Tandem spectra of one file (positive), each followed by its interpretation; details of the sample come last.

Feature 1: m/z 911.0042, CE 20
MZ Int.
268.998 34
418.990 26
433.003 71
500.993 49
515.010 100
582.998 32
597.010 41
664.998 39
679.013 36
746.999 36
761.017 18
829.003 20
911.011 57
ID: Likely salt cluster ion: C20H31O22ClNa11+. Elutes at 1039 s.

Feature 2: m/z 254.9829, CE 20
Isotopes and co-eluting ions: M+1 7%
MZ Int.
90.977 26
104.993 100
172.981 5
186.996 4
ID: Candidate ion formulas, none certain: C5H8N2O6PS+, score 0.12. Elutes at 1041 s.

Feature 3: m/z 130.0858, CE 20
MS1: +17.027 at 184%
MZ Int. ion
70.065 100 C4H8N+ (loss of C2H4O2)
116.072 17 C5H10NO2+ (loss of CH2)
ID: Ion C6H12NO2+, likely [M+H]+ of C6H11NO2; structure open. Elutes at 1010 s.

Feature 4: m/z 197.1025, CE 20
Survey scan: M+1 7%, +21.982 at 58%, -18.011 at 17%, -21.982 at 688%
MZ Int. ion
138.053 70 C5H9NNaO2+ (loss of CH5N3)
179.090 100 C6H12N4NaO+ (loss of H2O)
ID: Composition C6H14N4NaO2+; not identified further. Elutes at 1027 s.
Structure candidates for C6H14N4O2 [M+Na]+, most likely first: Arginine, NC(N)=NCCCC(N)C(=O)O, p=12%; something else, p=88%

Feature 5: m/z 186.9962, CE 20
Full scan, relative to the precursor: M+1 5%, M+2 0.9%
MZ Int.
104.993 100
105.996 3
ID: Likely salt cluster ion: C4H6O4Na3+. A better scan would help confirm this. Elutes at 1028 s.

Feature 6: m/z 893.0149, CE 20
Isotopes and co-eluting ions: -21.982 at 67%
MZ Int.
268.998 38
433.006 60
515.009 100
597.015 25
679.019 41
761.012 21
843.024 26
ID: Likely salt cluster ion: C20H32O23Na11+. Elutes at 1045 s.

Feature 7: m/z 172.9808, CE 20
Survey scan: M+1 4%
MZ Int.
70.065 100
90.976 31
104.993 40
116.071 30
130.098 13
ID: Likely salt cluster ion: C3H4O4Na3+. A better scan would help confirm this. Elutes at 1036 s.

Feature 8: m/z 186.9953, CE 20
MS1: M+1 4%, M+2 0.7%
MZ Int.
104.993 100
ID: Likely salt cluster ion: C4H6O4Na3+. A better scan would help confirm this. Elutes at 1046 s.

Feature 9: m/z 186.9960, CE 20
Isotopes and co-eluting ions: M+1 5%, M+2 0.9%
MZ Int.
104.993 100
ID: Likely salt cluster ion: C4H6O4Na3+. A better scan would help confirm this. Elutes at 1025 s.

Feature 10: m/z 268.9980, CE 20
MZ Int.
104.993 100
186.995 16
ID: Likely salt cluster ion: C6H9O6Na4+. Elutes at 1022 s.

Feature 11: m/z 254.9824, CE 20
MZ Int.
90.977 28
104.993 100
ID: Likely salt cluster ion: C5H7O6Na4+. Elutes at 1023 s.

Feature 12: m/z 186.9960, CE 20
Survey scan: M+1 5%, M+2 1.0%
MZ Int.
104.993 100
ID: Likely salt cluster ion: C4H6O4Na3+. A better scan would help confirm this. Elutes at 1034 s.

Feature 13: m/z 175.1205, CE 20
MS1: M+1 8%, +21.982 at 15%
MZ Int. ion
70.065 100 C4H8N+
71.049 3
71.069 5
72.081 5 C4H10N+
116.072 23 C5H10NO2+ (loss of CH5N3)
130.099 9 C5H12N3O+ (loss of CH3NO)
158.093 6 C6H12N3O2+ (loss of NH3)
175.120 22 C6H15N4O2+ (precursor)
ID: [M+H]+ of C6H14N4O2, probably Arginine, NC(N)=NCCCC(N)C(=O)O. Class: Carboxylic acids and derivatives. Elutes at 1025 s.
Structure candidates for C6H14N4O2 [M+H]+, most likely first: Arginine, NC(N)=NCCCC(N)C(=O)O, p=85%; something else, p=15%

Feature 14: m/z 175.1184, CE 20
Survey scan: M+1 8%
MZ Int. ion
70.066 100 C4H8N+
71.069 5
72.081 6 C4H10N+
116.072 30 C5H10NO2+ (loss of CH5N3)
130.099 11 C5H12N3O+ (loss of CH3NO)
158.092 7 C6H12N3O2+ (loss of NH3)
175.120 27 C6H15N4O2+ (precursor)
ID: [M+H]+ of C6H14N4O2, probably Arginine, NC(N)=NCCCC(N)C(=O)O. Class: Carboxylic acids and derivatives. Elutes at 1016 s.
Structure candidates for C6H14N4O2 [M+H]+, most likely first: Arginine, NC(N)=NCCCC(N)C(=O)O, p=85%; something else, p=15%

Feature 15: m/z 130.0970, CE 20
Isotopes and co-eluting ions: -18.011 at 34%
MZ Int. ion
70.065 100 C4H8N+ (loss of CH4N2O)
84.081 12
116.071 17
ID: Composition C5H12N3O+; not identified further. A better scan would help confirm this. Elutes at 1018 s.

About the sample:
Sample origin: Homo sapiens
Instrument: Bruker Impact II QqTOF
Material: serum
Method: HILIC; SeQuant ZIC-pHILIC Column; Bruker Impact II QqTOF
Clinical group: compensated NAFLD-related cirrhosis
This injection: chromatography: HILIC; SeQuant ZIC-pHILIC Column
Project: Cirrhosis-related metabolomics study
